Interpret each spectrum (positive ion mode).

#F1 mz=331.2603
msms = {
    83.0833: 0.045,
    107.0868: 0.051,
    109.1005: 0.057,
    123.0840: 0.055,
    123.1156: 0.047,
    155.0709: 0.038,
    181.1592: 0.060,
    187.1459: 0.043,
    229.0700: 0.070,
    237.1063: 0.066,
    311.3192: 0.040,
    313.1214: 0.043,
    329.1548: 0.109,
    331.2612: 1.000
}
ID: Composition C20H36NaO2+; not identified further. This ion alone may not settle the call. Eluted at 7.8 min.

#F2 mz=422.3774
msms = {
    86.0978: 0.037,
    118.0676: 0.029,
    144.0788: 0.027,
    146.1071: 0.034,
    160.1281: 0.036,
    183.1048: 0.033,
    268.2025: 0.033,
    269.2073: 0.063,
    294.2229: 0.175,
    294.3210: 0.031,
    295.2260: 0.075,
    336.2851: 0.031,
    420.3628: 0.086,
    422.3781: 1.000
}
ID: Not annotated. Eluted at 7.8 min.

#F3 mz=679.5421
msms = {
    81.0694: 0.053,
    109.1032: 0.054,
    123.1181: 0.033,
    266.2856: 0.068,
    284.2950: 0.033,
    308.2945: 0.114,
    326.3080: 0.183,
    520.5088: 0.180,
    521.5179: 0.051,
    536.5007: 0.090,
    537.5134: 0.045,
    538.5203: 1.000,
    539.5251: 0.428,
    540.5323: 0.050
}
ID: A weak lead: PE-Cer 34:0;O3, C36H75N2O7P, [M+H]+. Eluted at 7.9 min.
Peaks: 81.0694 = C6H9+; 308.2945 = C20H38NO+; 520.5088 = C34H66NO2+; 536.5007 = C34H66NO3+; 538.5203 = C34H68NO3+; 540.5323 = C34H70NO3+

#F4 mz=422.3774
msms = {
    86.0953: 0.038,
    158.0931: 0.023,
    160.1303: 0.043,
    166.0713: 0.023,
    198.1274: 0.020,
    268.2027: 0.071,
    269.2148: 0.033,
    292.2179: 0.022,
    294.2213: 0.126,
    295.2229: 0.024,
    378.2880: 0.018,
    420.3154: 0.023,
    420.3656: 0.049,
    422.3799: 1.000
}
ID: Low-mass fragments fit 86.0953 C5H12N+. Eluted at 7.8 min.

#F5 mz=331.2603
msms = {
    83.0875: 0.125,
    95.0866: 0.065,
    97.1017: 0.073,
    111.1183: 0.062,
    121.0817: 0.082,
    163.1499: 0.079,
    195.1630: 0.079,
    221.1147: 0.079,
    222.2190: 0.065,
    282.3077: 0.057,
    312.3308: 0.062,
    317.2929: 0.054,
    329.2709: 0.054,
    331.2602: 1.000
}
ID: Best ion formula, uncertain: C20H36NaO2+. Eluted at 7.9 min.

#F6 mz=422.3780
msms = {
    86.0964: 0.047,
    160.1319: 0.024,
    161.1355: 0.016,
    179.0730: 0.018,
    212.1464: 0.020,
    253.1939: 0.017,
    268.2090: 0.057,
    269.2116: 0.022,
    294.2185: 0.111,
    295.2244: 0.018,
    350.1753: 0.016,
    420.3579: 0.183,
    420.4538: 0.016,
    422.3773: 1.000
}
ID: Low-mass fragments fit 86.0964 C5H12N+. Eluted at 7.8 min.

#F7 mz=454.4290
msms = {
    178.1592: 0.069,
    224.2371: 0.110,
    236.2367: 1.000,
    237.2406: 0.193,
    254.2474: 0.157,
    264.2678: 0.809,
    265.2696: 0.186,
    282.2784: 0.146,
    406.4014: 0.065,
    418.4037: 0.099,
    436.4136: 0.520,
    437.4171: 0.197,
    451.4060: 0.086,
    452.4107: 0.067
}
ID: A weak lead: Cer 28:1;O2, C28H55NO3, [M+H]+. Eluted at 7.7 min.
Peaks: 178.1592 = C12H20N+; 224.2371 = C15H30N+; 236.2367 = C16H30N+; 254.2474 = C16H32NO+; 264.2678 = C18H34N+; 282.2784 = C18H36NO+; 406.4014 = C27H52NO+; 418.4037 = C28H52NO+; 436.4136 = C28H54NO2+

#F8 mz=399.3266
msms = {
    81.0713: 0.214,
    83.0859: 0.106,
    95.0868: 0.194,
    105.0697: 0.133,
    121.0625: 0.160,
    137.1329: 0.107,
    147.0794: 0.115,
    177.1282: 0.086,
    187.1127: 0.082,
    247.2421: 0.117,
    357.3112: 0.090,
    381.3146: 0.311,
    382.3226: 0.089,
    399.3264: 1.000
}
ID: Best ion formula, uncertain: C27H43O2+. Eluted at 7.9 min.

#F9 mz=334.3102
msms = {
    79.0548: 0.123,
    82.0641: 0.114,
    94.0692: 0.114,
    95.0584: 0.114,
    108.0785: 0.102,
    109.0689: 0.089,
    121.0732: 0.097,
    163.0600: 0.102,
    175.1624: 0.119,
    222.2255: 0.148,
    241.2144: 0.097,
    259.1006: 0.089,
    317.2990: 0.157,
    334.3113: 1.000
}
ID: Best ion formula, uncertain: C22H40NO+. Eluted at 7.7 min.

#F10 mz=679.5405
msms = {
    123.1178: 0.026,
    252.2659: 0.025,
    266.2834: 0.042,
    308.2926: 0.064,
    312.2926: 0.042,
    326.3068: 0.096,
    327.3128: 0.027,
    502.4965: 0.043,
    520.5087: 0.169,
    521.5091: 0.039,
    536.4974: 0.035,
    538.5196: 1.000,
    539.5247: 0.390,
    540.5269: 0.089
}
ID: A weak lead: PE-Cer 34:0;O3, C36H75N2O7P, [M+H]+. Eluted at 7.8 min.
Peaks: 266.2834 = C18H36N+; 308.2926 = C20H38NO+; 326.3068 = C20H40NO2+; 502.4965 = C34H64NO+; 520.5087 = C34H66NO2+; 538.5196 = C34H68NO3+

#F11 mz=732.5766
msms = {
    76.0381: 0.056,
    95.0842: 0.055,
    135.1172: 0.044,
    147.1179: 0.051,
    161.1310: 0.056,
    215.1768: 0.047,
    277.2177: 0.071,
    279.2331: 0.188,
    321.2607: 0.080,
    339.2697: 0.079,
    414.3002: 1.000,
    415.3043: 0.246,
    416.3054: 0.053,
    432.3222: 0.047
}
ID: Ion C44H78NO7+, likely [M+H]+ of C44H77NO7; structure open. Eluted at 7.9 min.
Peaks: 76.0381 = C2H6NO2+; 95.0842 = C7H11+; 135.1172 = C10H15+; 279.2331 = C18H31O2+; 321.2607 = C17H37O5+; 339.2697 = C24H35O+; 414.3002 = C26H40NO3+
Candidates for C44H77NO7 [M+H]+, with the chance of each: CCCCCCC(O)CCCCCCCCCCC(=O)OC1CCC2(C)C(CCC3C2CC(O)C2(C)C(C(C)CCC(=O)NCC(=O)O)CCC32)C1 (in silico): 0.22; other: 0.78

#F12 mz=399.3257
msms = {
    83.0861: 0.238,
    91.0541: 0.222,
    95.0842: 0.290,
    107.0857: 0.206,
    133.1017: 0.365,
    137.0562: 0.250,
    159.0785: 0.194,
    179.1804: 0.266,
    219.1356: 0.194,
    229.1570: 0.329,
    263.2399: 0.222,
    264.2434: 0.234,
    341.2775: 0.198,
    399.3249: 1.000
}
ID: Best ion formula, uncertain: C27H43O2+. Much of the strong signal is not assigned to this ion. Eluted at 7.9 min.

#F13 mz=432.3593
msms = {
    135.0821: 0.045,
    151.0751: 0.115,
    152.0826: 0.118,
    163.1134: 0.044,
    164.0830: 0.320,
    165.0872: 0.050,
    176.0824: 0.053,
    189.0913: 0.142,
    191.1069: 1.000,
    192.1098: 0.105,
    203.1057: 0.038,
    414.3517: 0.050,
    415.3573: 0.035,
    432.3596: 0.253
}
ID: Formula candidates: C26H46N3O2+ 0.12; C24H51NO3P+ 0.11. Eluted at 7.9 min.

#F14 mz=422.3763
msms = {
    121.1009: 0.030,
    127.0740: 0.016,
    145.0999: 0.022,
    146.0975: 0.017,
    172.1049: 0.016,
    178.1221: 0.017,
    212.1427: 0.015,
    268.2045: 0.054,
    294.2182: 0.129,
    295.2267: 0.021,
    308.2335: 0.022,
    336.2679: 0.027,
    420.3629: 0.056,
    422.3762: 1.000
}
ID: Low-mass fragments fit 121.1009 C9H13+. Eluted at 7.7 min.

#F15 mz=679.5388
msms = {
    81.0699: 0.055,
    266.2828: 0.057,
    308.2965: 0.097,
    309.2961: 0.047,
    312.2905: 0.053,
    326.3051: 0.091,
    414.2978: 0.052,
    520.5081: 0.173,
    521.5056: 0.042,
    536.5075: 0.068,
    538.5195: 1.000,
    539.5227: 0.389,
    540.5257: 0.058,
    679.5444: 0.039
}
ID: A weak lead: PE-Cer 34:0;O3, C36H75N2O7P, [M+H]+. Eluted at 7.8 min.
Peaks: 81.0699 = C6H9+; 266.2828 = C18H36N+; 312.2905 = C19H38NO2+; 326.3051 = C20H40NO2+; 414.2978 = C19H45NO6P+; 520.5081 = C34H66NO2+; 521.5056 = C33H65N2O2+; 538.5195 = C34H68NO3+; 679.5444 = precursor

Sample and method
Source: Homo sapiens
Acquired on: maXis
Extract: methanol-water (1:1)
Clinical group: healthy
Material: feces
Method: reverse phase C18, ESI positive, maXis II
Project: twin study
MassIVE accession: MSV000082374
